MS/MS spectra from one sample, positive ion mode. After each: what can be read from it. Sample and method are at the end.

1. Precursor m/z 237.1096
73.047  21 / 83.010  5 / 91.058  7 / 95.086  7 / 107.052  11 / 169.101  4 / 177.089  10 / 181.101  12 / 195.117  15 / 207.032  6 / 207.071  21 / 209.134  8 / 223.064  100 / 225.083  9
Reads as siloxane background ion. The spectrum may be mixed. RT = 10.2 min Energy setting: 32.

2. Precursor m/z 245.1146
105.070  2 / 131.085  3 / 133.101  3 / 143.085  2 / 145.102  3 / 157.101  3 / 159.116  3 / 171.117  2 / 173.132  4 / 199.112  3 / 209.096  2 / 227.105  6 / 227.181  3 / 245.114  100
Ion formula probably C13H18NaO3+. The spectrum may be mixed. RT = 10.2 min Energy setting: 32.
Peak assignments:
  105.070: C8H9+
  131.085: C10H11+
  133.101: C10H13+
  143.085: C11H11+
  145.102: C11H13+
  157.101: C12H13+ loss of CH5NaO3
  159.116: C12H15+ loss of CH3NaO3
  171.117: C13H15+ loss of H3NaO3
  227.105: C13H16NaO2+ loss of H2O
  245.114: C13H18NaO3+ (precursor)

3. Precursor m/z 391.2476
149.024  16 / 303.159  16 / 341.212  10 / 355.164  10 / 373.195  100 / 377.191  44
Ion formula probably C23H35O5+. Another ion of the same compound would help confirm this. The spectrum may be mixed. RT = 10.2 min Energy setting: 32.

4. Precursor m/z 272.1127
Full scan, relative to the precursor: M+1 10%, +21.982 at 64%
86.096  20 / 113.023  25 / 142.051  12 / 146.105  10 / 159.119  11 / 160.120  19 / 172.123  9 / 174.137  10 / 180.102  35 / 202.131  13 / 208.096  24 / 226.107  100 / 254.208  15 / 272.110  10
Ion formula probably C12H18NO6+. Likely class: Carboxylic acids and derivatives. RT = 10.2 min Energy setting: 32.
Peak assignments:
  86.096: C5H12N+
  113.023: C5H5O3+
  142.051: C6H8NO3+
  180.102: C10H14NO2+ loss of C2H4O4
  208.096: C11H14NO3+ loss of CH2O2 + H2O
  226.107: C11H16NO4+ loss of CH2O2

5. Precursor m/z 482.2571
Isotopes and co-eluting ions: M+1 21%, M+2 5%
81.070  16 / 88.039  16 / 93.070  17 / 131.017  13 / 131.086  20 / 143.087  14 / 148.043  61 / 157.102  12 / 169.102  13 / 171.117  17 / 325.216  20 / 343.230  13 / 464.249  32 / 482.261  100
Fragments with one fitting formula: 171.117 C13H15+, 169.102 C13H13+, 131.086 C10H11+, 93.070 C7H9+, 88.039 C3H6NO2+, 81.070 C6H9+. RT = 10.2 min Energy setting: 32.

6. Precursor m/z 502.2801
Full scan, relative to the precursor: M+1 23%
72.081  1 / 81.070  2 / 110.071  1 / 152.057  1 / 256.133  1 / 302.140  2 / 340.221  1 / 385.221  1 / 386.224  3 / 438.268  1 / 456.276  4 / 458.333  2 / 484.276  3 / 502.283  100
[M+H]+ of C28H39NO7; a weak lead is CC(C)C(C(=O)O)N1Cc2c(cc(O)c3c2OC2(C3)C(C)CCC3C(C)(C)C(O)C(O)CC32C)C1=O or something close to it. RT = 10.2 min Energy setting: 32.
Peak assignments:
  72.081: C4H10N+
  81.070: C6H9+
  256.133: C16H18NO2+
  302.140: C17H20NO4+
  385.221: C20H33O7+
  386.224: C27H30O2+•
  456.276: C27H38NO5+ loss of CH2O2
  502.283: C28H40NO7+ (precursor)
Candidates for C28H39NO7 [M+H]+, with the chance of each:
  0.43 CC(C)C(C(=O)O)N1Cc2c(cc(O)c3c2OC2(C3)C(C)CCC3C(C)(C)C(O)C(O)CC32C)C1=O
  0.57 not listed

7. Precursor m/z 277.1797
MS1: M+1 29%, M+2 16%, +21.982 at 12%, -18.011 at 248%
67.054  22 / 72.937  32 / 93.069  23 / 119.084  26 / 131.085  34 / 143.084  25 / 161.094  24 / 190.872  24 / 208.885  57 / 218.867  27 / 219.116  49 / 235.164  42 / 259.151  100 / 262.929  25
Ion formula probably C17H25O3+. RT = 10.2 min Energy setting: 32.

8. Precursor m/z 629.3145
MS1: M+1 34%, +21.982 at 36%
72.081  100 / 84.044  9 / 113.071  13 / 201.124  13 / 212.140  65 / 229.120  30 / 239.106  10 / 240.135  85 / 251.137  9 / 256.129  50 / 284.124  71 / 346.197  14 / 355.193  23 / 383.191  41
Fragments with one fitting formula: 113.071 C5H9N2O+, 84.044 C4H6NO+, 72.081 C4H10N+. Ranked ion formulas (unconfirmed): C27H45N6O11+ (score 0.21, explains 97%). RT = 10.2 min Energy setting: 32.

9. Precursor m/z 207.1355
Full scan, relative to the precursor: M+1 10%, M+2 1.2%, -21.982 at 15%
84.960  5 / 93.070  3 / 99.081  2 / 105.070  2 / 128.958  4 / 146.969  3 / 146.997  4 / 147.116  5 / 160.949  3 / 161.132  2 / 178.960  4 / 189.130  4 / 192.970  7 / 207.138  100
Fragments with one fitting formula: 99.081 C6H11O+. RT = 10.2 min Energy setting: 32.

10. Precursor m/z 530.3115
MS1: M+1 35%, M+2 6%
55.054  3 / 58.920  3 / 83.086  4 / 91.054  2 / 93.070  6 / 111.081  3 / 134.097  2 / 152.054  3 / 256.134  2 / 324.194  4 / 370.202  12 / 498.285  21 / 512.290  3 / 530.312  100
Precursor loses CH4O to 498.285. Ranked ion formulas (unconfirmed): C30H44NO7+ (score 0.76, explains 79%). The first would be C30H43NO7 as [M+H]+. If C30H44NO7+: main product ions: 498.285 C29H40NO6+, 370.202 C22H28NO4+, 256.134 C16H18NO2+, 134.097 C9H12N+, 111.081 C7H11O+, 93.070 C7H9+, 91.054 C7H7+, 83.086 C6H11+, 55.054 C4H7+. RT = 10.2 min Energy setting: 32.

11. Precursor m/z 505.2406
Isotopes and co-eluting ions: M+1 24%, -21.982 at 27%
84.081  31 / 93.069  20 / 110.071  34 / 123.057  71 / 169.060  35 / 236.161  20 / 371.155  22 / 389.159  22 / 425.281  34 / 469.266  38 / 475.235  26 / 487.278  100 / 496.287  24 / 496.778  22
Fragments with one fitting formula: 110.071 C5H8N3+, 84.081 C5H10N+. RT = 10.2 min Energy setting: 32.

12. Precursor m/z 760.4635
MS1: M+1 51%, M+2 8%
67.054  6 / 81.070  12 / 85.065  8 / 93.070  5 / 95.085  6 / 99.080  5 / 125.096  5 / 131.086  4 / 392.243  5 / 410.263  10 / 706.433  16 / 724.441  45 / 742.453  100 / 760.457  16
Precursor loses H2O to 742.453, 2 H2O to 724.441, 3 H2O to 706.433. Fragments with one fitting formula: 99.080 C6H11O+, 95.085 C7H11+, 85.065 C5H9O+, 81.070 C6H9+, 67.054 C5H7+. RT = 10.3 min Energy setting: 32.

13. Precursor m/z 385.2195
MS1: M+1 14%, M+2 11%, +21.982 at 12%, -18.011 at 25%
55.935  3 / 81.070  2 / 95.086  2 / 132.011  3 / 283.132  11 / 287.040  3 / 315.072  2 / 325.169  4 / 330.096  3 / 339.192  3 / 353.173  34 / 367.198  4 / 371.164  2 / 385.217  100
Fragments with one fitting formula: 95.086 C7H11+, 81.070 C6H9+. RT = 10.3 min Energy setting: 32.

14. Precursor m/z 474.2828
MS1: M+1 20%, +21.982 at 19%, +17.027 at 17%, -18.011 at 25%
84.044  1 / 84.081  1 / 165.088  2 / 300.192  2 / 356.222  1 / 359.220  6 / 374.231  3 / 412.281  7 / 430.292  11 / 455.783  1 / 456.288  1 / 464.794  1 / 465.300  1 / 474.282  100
Ion formula probably C25H41NNaO6+. RT = 10.3 min Energy setting: 32.
Peak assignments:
  84.044: C4H6NO+
  84.081: C5H10N+
  165.088: C8H14NaO2+
  356.222: C22H30NO3+
  359.220: C20H32NaO4+
  374.231: C20H33NNaO4+
  412.281: C24H39NNaO3+ loss of CH2O3
  430.292: C24H41NNaO4+ loss of CO2
  474.282: C25H41NNaO6+ (precursor)

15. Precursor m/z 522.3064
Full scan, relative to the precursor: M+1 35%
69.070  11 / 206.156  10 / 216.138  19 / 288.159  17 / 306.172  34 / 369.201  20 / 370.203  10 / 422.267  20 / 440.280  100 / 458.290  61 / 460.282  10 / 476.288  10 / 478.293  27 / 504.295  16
Precursor loses H2O to 504.295, CH2O2 + H2O to 458.290. Fragments with one fitting formula: 69.070 C5H9+. RT = 10.3 min Energy setting: 32.

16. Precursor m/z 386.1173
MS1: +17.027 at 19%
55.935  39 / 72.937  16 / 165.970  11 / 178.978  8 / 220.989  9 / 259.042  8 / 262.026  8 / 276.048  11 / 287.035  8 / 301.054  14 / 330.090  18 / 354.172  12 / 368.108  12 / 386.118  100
Precursor loses H2O to 368.108. RT = 10.3 min Energy setting: 32.

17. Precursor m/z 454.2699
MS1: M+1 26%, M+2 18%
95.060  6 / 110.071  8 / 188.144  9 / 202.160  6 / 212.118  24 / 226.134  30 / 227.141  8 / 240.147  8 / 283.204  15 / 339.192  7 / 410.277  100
Fragments with one fitting formula: 110.071 C5H8N3+, 95.060 C5H7N2+. RT = 10.3 min Energy setting: 32.

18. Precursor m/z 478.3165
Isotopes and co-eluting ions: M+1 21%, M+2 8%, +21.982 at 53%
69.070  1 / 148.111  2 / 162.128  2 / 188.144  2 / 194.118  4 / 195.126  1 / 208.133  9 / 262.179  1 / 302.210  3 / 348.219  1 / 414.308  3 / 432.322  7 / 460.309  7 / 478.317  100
Ion formula probably C27H44NO6+. RT = 10.3 min Energy setting: 32.

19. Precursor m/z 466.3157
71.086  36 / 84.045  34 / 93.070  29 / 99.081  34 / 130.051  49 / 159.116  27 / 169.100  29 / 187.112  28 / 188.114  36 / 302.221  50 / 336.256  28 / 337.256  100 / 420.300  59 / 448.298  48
Fragments with one fitting formula: 130.051 C5H8NO3+, 99.081 C6H11O+, 93.070 C7H9+, 84.045 C4H6NO+, 71.086 C5H11+. The spectrum may be mixed. RT = 10.3 min Energy setting: 32.

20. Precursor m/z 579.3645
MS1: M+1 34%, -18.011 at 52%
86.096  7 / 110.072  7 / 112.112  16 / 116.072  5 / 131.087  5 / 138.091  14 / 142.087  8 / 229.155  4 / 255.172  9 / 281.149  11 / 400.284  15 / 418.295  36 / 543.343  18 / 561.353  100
Precursor loses H2O to 561.353, 2 H2O to 543.343. Fragments with one fitting formula: 142.087 C7H12NO2+, 138.091 C8H12NO+, 112.112 C7H14N+, 86.096 C5H12N+. RT = 10.3 min Energy setting: 32.

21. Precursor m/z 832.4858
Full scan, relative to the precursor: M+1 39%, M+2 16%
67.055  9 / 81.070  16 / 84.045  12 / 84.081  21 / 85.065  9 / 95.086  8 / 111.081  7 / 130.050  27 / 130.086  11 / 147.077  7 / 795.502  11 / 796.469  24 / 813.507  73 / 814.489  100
Fragments with one fitting formula: 147.077 C5H11N2O3+, 130.050 C5H8NO3+, 95.086 C7H11+, 85.065 C5H9O+, 84.081 C5H10N+, 84.045 C4H6NO+, 81.070 C6H9+, 67.055 C5H7+. RT = 10.3 min Energy setting: 32.

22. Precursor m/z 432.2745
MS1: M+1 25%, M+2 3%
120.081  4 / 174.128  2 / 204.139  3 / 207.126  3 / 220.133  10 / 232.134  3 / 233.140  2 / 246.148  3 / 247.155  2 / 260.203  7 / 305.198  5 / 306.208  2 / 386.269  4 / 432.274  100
Ion formula probably C25H38NO5+. RT = 10.3 min Energy setting: 32.
Peak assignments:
  120.081: C8H10N+
  174.128: C12H16N+
  204.139: C13H18NO+
  207.126: C12H17NO2+•
  220.133: C13H18NO2+
  232.134: C14H18NO2+
  305.198: C18H27NO3+•
  386.269: C24H36NO3+ loss of CH2O2
  432.274: C25H38NO5+ (precursor)

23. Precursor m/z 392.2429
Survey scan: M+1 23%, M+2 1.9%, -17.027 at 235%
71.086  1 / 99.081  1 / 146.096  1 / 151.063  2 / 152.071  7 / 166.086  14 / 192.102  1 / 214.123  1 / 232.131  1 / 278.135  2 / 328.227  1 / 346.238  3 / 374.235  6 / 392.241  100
Likely formula C22H33NO5 ([M+H]+, ion C22H34NO5+). RT = 10.3 min Energy setting: 32.
Peak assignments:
  71.086: C5H11+
  99.081: C6H11O+
  146.096: C10H12N+
  151.063: C8H9NO2+•
  152.071: C8H10NO2+
  166.086: C9H12NO2+
  192.102: C11H14NO2+
  214.123: C14H16NO+
  328.227: C21H30NO2+ loss of CH2O2 + H2O
  346.238: C21H32NO3+ loss of CH2O2
  392.241: C22H34NO5+ (precursor)

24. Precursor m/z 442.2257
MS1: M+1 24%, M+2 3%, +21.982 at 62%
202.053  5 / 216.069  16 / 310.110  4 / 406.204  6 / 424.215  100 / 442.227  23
Precursor loses H2O to 424.215. Ranked ion formulas (unconfirmed): C24H33N3O3P+ (score 0.17, explains 97%). RT = 10.3 min Energy setting: 32.

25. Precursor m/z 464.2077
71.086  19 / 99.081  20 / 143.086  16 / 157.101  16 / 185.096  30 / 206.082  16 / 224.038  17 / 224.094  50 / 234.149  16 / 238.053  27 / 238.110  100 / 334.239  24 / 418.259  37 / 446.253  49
Fragments with one fitting formula: 157.101 C12H13+, 143.086 C11H11+, 99.081 C6H11O+, 71.086 C5H11+. The spectrum may be mixed. RT = 10.3 min Energy setting: 32.

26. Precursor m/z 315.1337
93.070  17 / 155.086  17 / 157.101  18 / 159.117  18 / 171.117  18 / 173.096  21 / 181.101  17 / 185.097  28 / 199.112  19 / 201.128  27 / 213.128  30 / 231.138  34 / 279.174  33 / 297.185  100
Fragments with one fitting formula: 171.117 C13H15+, 159.117 C12H15+, 157.101 C12H13+, 155.086 C12H11+, 93.070 C7H9+. The spectrum may be mixed. RT = 10.3 min Energy setting: 32.

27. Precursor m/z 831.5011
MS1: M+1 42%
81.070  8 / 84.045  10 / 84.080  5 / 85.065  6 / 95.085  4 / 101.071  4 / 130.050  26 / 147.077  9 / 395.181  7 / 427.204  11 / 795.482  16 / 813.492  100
Precursor loses H2O to 813.492, 2 H2O to 795.482. Fragments with one fitting formula: 130.050 C5H8NO3+, 85.065 C5H9O+, 84.080 C5H10N+, 84.045 C4H6NO+, 81.070 C6H9+. RT = 10.3 min Energy setting: 32.

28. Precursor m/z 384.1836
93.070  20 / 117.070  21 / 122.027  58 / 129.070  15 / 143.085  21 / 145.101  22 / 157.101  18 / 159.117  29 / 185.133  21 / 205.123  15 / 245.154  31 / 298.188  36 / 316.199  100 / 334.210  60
Fragments with one fitting formula: 159.117 C12H15+, 157.101 C12H13+, 145.101 C11H13+, 143.085 C11H11+, 129.070 C10H9+, 117.070 C9H9+, 93.070 C7H9+. The spectrum may be mixed. RT = 10.4 min Energy setting: 32.

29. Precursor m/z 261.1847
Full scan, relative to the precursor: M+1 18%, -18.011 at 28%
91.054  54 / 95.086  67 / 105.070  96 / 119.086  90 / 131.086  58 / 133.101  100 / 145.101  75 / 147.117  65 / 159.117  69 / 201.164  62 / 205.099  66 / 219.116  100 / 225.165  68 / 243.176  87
Composition C17H25O2+; not identified further. RT = 10.4 min Energy setting: 32.
Peak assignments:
  91.054: C7H7+
  95.086: C7H11+
  105.070: C8H9+
  119.086: C9H11+
  131.086: C10H11+
  133.101: C10H13+
  145.101: C11H13+
  147.117: C11H15+
  159.117: C12H15+
  201.164: C15H21+ loss of C2H4O2
  225.165: C17H21+ loss of 2 H2O

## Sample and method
Sample origin: Homo sapiens
MS platform: Thermo Q Exactive HF-X Orbitrap
Preparation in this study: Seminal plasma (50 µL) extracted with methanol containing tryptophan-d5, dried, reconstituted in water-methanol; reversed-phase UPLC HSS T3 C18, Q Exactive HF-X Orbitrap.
Birth outcome: Not-live birth
Material: seminal plasma
Clinical group: low semen quality
Sample metadata: seminal quality: LSQ
Data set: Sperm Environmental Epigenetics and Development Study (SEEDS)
